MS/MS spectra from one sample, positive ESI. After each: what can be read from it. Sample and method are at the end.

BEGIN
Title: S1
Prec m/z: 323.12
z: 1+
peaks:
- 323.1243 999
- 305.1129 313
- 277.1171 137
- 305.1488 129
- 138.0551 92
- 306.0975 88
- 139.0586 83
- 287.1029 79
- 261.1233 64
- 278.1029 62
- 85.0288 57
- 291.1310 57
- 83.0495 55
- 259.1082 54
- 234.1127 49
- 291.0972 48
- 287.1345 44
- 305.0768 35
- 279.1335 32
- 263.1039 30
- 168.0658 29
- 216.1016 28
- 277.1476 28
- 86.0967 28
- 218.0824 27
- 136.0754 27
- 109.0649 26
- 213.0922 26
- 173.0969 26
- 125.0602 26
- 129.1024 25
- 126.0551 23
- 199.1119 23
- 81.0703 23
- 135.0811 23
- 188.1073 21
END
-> Low-mass fragments fit 168.0658 C8H10NO3+, 138.0551 C7H8NO2+, 129.1024 C6H13N2O+, 126.0551 C6H8NO2+, 125.0602 C7H9O2+, 109.0649 C7H9O+, 86.0967 C5H12N+, 85.0288 C4H5O2+, 83.0495 C5H7O+, 81.0703 C6H9+. Elutes at 121 s.

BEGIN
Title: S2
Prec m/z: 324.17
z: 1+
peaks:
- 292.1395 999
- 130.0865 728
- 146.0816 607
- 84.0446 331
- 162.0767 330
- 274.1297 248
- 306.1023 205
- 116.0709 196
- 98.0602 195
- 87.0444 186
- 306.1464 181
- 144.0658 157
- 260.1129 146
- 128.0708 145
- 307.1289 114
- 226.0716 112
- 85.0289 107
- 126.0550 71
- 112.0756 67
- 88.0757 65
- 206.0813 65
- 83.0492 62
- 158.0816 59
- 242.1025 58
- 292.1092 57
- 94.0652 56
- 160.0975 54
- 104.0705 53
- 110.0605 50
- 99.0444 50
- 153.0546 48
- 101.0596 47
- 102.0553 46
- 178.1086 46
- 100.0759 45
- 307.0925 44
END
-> Low-mass fragments fit 160.0975 C7H14NO3+, 158.0816 C7H12NO3+, 146.0816 C6H12NO3+, 144.0658 C6H10NO3+, 130.0865 C6H12NO2+, 128.0708 C6H10NO2+, 126.0550 C6H8NO2+, 116.0709 C5H10NO2+, 112.0756 C6H10NO+, 110.0605 C6H8NO+, 104.0705 C4H10NO2+, 99.0444 C5H7O2+, 98.0602 C5H8NO+, 94.0652 C6H8N+, 88.0757 C4H10NO+, 87.0444 C4H7O2+, 85.0289 C4H5O2+, 84.0446 C4H6NO+, 83.0492 C5H7O+. Elutes at 65 s.

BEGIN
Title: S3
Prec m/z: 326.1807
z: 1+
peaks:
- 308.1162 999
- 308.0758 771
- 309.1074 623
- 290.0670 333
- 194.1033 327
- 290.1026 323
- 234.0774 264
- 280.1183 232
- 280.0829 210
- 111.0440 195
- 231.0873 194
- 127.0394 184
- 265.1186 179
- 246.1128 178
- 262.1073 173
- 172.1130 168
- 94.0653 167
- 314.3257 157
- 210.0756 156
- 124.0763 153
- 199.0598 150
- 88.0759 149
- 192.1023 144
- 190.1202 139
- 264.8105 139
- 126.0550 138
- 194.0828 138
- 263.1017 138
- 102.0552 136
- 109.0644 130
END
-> Low-mass fragments fit 127.0394 C6H7O3+, 126.0550 C6H8NO2+, 124.0763 C7H10NO+, 111.0440 C6H7O2+, 102.0552 C4H8NO2+, 94.0653 C6H8N+, 88.0759 C4H10NO+. Elutes at 98 s.

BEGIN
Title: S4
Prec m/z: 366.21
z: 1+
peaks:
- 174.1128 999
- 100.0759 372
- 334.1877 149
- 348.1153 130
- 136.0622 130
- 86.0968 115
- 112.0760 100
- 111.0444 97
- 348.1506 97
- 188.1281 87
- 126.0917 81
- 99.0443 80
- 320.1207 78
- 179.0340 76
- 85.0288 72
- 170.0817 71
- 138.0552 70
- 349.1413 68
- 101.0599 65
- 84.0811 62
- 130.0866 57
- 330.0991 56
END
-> Low-mass fragments fit 174.1128 C8H16NO3+, 170.0817 C8H12NO3+, 138.0552 C7H8NO2+, 130.0866 C6H12NO2+, 126.0917 C7H12NO+, 112.0760 C6H10NO+, 111.0444 C6H7O2+, 101.0599 C5H9O2+, 100.0759 C5H10NO+, 99.0443 C5H7O2+, 86.0968 C5H12N+, 85.0288 C4H5O2+, 84.0811 C5H10N+. Elutes at 127 s.

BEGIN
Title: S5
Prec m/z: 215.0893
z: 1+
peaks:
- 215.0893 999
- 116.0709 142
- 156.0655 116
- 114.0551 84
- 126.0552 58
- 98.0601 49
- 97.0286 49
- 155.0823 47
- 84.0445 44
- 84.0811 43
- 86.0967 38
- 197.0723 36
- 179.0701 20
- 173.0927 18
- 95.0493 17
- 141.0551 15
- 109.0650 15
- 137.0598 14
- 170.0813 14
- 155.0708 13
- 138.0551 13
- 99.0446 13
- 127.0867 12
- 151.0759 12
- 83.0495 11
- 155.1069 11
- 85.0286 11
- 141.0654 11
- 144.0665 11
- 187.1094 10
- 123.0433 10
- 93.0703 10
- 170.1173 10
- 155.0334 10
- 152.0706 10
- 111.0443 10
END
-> Low-mass fragments fit 170.0813 C8H12NO3+, 156.0655 C7H10NO3+, 141.0654 C6H9N2O2+, 141.0551 C7H9O3+, 138.0551 C7H8NO2+, 98.0601 C5H8NO+, 84.0811 C5H10N+, 84.0445 C4H6NO+. Elutes at 63 s.

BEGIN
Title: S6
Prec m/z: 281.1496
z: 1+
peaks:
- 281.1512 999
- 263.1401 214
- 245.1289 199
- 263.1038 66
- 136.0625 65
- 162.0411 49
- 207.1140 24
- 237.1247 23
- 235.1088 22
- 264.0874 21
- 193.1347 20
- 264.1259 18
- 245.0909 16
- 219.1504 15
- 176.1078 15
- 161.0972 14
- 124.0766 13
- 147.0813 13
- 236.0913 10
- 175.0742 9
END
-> Not annotated. Elutes at 128 s.

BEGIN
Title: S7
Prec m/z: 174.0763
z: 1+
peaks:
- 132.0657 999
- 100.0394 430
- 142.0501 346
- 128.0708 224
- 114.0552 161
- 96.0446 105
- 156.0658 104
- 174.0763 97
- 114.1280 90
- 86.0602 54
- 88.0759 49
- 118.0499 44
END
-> Low-mass fragments fit 156.0658 C7H10NO3+, 142.0501 C6H8NO3+, 132.0657 C5H10NO3+, 128.0708 C6H10NO2+, 114.0552 C5H8NO2+, 100.0394 C4H6NO2+, 96.0446 C5H6NO+, 86.0602 C4H8NO+. Elutes at 83 s.

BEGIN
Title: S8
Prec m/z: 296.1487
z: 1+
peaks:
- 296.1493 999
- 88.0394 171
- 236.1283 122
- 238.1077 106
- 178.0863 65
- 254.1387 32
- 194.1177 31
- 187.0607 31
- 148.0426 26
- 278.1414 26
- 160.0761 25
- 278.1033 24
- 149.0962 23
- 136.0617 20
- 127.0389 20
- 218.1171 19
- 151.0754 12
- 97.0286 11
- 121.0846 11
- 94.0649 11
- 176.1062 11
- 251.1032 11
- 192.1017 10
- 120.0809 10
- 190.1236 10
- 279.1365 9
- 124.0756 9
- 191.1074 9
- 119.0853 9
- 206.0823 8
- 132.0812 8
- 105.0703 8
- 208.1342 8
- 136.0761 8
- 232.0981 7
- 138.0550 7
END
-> Low-mass fragments fit 149.0962 C10H13O+, 120.0809 C8H10N+, 119.0853 C9H11+, 97.0286 C5H5O2+, 94.0649 C6H8N+, 88.0394 C3H6NO2+. Elutes at 103 s.

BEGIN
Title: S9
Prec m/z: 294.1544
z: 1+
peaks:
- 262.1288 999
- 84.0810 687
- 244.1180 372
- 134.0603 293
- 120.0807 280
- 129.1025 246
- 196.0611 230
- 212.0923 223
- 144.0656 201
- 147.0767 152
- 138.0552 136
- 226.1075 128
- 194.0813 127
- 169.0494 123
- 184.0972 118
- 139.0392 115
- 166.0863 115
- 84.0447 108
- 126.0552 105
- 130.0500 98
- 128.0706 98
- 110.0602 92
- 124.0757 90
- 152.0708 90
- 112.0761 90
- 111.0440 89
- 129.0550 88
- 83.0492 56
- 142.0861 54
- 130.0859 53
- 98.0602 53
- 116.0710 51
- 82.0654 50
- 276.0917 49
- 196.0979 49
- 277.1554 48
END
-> Low-mass fragments fit 152.0708 C8H10NO2+, 147.0767 C5H11N2O3+, 144.0656 C6H10NO3+, 138.0552 C7H8NO2+, 130.0500 C5H8NO3+, 129.1025 C6H13N2O+, 129.0550 C6H9O3+, 128.0706 C6H10NO2+, 126.0552 C6H8NO2+, 116.0710 C5H10NO2+, 112.0761 C6H10NO+, 98.0602 C5H8NO+, 84.0810 C5H10N+, 84.0447 C4H6NO+, 83.0492 C5H7O+. Elutes at 72 s.

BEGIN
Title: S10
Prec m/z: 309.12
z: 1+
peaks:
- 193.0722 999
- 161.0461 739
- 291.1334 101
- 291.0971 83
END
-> No annotation. Elutes at 115 s.

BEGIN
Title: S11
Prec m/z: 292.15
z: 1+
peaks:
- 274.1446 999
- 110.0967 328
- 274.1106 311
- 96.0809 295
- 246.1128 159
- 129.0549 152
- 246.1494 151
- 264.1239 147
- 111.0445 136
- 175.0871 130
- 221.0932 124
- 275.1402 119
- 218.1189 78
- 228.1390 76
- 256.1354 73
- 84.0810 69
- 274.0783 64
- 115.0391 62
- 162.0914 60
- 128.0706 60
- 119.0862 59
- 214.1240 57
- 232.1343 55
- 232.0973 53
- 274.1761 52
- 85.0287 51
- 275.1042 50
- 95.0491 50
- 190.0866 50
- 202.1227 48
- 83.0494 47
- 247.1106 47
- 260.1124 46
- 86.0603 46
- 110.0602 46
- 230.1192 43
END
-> Reads as calcium adduct ion (CaC11H28N2O2S+). Elutes at 130 s.

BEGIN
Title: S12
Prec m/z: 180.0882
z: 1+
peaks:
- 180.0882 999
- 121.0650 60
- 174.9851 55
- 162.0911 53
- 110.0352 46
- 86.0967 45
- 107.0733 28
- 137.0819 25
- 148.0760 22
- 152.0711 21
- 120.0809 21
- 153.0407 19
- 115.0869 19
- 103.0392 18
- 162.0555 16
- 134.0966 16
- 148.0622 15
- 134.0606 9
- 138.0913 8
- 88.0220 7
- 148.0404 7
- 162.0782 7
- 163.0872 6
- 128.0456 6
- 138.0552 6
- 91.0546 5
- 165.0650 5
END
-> Low-mass fragments fit 152.0711 C8H10NO2+, 138.0552 C7H8NO2+, 134.0966 C9H12N+, 121.0650 C8H9O+, 120.0809 C8H10N+, 115.0869 C5H11N2O+, 110.0352 C4H4N3O+, 103.0392 C4H7O3+, 86.0967 C5H12N+. Elutes at 66 s.

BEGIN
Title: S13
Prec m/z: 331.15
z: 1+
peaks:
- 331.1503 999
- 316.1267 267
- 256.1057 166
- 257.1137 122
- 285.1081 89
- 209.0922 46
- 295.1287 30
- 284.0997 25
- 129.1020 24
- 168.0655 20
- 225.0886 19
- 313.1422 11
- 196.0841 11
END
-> Not annotated. Elutes at 68 s.

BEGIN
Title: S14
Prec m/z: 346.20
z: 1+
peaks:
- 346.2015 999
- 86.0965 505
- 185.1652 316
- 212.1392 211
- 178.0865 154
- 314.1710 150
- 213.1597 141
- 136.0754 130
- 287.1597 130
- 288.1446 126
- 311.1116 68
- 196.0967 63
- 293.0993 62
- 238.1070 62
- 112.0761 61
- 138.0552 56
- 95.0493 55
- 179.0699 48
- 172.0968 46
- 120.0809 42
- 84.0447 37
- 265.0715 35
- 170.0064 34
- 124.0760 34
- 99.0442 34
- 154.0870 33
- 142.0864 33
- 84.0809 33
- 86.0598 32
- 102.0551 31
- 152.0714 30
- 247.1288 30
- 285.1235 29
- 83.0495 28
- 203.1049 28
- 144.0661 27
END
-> Low-mass fragments fit 154.0870 C8H12NO2+, 152.0714 C8H10NO2+, 144.0661 C6H10NO3+, 142.0864 C7H12NO2+, 138.0552 C7H8NO2+, 124.0760 C7H10NO+, 120.0809 C8H10N+, 112.0761 C6H10NO+, 102.0551 C4H8NO2+, 99.0442 C5H7O2+, 95.0493 C6H7O+, 86.0965 C5H12N+, 86.0598 C4H8NO+, 84.0809 C5H10N+, 84.0447 C4H6NO+, 83.0495 C5H7O+. Elutes at 124 s.

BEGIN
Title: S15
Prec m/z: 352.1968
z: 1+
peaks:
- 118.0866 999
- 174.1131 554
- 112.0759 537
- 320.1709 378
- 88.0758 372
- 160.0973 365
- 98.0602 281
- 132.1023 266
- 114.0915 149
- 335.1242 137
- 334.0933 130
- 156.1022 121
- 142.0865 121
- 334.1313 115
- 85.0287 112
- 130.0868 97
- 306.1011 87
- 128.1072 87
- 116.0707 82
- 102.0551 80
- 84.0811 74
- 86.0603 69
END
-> Low-mass fragments fit 174.1131 C8H16NO3+, 160.0973 C7H14NO3+, 156.1022 C8H14NO2+, 142.0865 C7H12NO2+, 132.1023 C6H14NO2+, 130.0868 C6H12NO2+, 128.1072 C7H14NO+, 118.0866 C5H12NO2+, 116.0707 C5H10NO2+, 114.0915 C6H12NO+, 112.0759 C6H10NO+, 102.0551 C4H8NO2+, 98.0602 C5H8NO+, 88.0758 C4H10NO+, 86.0603 C4H8NO+, 85.0287 C4H5O2+, 84.0811 C5H10N+. Elutes at 125 s.

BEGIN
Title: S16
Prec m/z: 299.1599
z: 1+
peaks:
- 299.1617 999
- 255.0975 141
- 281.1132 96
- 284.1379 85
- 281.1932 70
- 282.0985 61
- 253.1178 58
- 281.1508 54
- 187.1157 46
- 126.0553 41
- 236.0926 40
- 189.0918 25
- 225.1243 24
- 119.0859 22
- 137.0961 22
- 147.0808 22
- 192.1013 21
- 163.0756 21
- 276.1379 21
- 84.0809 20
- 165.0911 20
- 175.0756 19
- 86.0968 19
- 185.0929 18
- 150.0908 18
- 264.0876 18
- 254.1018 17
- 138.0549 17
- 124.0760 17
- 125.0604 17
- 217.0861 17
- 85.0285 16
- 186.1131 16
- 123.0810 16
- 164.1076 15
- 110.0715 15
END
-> Low-mass fragments fit 164.1076 C10H14NO+, 137.0961 C9H13O+, 126.0553 C6H8NO2+, 125.0604 C7H9O2+, 124.0760 C7H10NO+, 123.0810 C8H11O+, 119.0859 C9H11+, 110.0715 C5H8N3+, 86.0968 C5H12N+, 85.0285 C4H5O2+, 84.0809 C5H10N+. Elutes at 124 s.

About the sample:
Source given for the study: environmental samples
Instrument: Q Exactive
Extract: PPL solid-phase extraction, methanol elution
Material: seawater dissolved organic matter
Latitude and longitude as deposited: 34.85 N, 121.42 W
Method: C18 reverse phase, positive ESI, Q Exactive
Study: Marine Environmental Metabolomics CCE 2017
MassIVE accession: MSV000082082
